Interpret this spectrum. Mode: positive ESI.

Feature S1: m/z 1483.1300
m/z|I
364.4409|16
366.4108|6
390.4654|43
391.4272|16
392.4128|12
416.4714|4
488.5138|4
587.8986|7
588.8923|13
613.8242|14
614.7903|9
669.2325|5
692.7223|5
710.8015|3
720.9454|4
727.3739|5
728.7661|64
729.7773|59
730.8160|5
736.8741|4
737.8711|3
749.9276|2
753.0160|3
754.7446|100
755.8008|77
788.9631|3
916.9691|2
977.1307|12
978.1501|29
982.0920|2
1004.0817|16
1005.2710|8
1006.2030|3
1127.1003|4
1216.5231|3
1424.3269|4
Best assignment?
Ion formula probably C81H162NO17P2+. Much of the strong signal is not assigned to this ion. RT 3562 s.

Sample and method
Organism: Homo sapiens
Instrument: LTQ Orbitrap Velos
Preparation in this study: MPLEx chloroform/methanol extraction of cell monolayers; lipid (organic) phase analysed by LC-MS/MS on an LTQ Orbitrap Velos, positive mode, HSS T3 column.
Treatment: icMERS-CoV infection
Time: 36 h
Method: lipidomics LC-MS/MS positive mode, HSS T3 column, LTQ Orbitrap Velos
Material: primary human airway epithelial cells
Title: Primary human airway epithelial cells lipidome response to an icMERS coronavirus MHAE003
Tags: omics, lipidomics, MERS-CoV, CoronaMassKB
